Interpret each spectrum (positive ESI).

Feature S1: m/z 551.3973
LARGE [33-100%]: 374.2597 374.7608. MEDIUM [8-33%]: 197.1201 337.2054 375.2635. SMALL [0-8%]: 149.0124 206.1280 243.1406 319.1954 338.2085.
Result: Best ion formula, uncertain: C31H56N2O4P+. This ion alone may not settle the call. (p = 0.80). Elutes at 6.8 min.

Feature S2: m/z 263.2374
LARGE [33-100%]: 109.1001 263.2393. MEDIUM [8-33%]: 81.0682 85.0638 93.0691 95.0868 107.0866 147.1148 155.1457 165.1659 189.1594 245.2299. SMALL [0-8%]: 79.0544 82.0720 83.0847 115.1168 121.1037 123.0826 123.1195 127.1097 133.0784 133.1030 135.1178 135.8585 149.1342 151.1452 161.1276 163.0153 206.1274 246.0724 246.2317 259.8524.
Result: Fragments with one fitting formula: 93.0691 C7H9+, 83.0847 C6H11+, 79.0544 C6H7+. No formula scored well. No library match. Elutes at 6.7 min.

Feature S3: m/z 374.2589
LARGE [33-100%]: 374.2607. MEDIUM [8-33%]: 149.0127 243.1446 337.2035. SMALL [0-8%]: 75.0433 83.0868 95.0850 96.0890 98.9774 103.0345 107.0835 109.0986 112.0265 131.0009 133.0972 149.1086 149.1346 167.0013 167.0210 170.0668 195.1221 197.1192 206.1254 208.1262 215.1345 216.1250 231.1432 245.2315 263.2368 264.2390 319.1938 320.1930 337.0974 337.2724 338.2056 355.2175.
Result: Fragments with one fitting formula: 133.0972 C5H13N2O2+, 95.0850 C7H11+, 75.0433 C3H7O2+. No formula scored well. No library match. Elutes at 6.7 min.

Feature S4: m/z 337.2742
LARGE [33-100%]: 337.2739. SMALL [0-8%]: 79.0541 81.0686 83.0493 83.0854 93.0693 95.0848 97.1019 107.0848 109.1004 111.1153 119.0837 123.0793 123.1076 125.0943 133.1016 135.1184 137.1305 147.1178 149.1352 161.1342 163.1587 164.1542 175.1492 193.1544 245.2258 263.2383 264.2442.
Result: Ion formula C21H37O3+; adduct and structure open. This scan alone may not settle the call. (p = 0.97). Elutes at 6.7 min.
Peaks:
  79.0541 C6H7+
  83.0493 C5H7O+
  83.0854 C6H11+
  93.0693 C7H9+
  95.0848 C7H11+
  97.1019 C7H13+
  107.0848 C8H11+
  109.1004 C8H13+
  123.0793 C8H11O+
  133.1016 C10H13+
  245.2258 C18H29+ (C3H8O3 lost)
  337.2739 precursor
Candidates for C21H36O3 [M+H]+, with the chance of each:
  Pregnanetriol, CC(O)C1(O)CCC2C3CCC4CC(O)CCC4(C)C3CCC21C: 0.06
  oxiran-2-ylmethyl (9Z,12Z)-octadeca-9,12-dienoate, CCCCCC=CCC=CCCCCCCCC(=O)OCC1CO1: 0.06
  something else: 0.88

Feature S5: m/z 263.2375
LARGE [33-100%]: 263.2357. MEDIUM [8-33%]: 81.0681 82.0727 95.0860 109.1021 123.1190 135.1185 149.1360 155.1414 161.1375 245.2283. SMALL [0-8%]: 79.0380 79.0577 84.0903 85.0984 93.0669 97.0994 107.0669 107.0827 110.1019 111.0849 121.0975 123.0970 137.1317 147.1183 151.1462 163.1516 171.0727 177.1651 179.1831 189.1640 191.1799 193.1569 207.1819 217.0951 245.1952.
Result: Ion formula C18H31O+; adduct and structure open. Possibly formed in the source. Elutes at 6.6 min.

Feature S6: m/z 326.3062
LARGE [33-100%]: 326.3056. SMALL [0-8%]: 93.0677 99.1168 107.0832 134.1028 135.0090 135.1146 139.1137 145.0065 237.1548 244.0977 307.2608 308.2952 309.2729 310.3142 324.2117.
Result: Likely formula C20H39NO2 ([M+H]+, ion C20H40NO2+). Elutes at 6.8 min.

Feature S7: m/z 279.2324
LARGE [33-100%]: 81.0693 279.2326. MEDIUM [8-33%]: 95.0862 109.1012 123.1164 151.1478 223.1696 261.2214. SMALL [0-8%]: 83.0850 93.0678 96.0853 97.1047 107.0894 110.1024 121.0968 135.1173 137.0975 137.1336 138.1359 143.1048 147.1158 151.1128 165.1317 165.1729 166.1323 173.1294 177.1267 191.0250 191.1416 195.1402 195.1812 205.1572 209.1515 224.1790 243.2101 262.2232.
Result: Probably FA 18:3, C18H30O2, as [M+H]+. (p = 0.79). Elutes at 6.8 min.
Peaks:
  81.0693 C6H9+ (C12H22O2 lost)
  83.0850 C6H11+ (C12H20O2 lost)
  95.0862 C7H11+ (C11H20O2 lost)
  109.1012 C8H13+ (C10H18O2 lost)
  123.1164 C9H15+ (C9H16O2 lost)
  135.1173 C10H15+ (C8H16O2 lost)
  147.1158 C11H15+ (C7H16O2 lost)
  151.1478 C11H19+ (C7H12O2 lost)
  177.1267 C12H17O+ (C6H14O lost)
  223.1696 C14H23O2+ (C4H8 lost)
  243.2101 C18H27+ (2 H2O lost)
  261.2214 C18H29O+ (H2O lost)
  279.2326 precursor

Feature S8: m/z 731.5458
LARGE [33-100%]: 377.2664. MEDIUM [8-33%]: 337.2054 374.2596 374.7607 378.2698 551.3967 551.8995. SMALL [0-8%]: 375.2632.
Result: Ion formula C42H76NaO8+; adduct and structure open. This scan alone may not settle the call. (p = 0.92). Elutes at 6.8 min.
Peaks:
  374.2596 C27H34O+•

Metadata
Source: Homo sapiens
Acquired on: impact
Sample: material: feces; method: C18 reverse phase, ESI positive, Maxis Impact HD; time: day 0; extract: ethanol-water (9:1); clinical group: healthy
Title: Malawi Legume Study
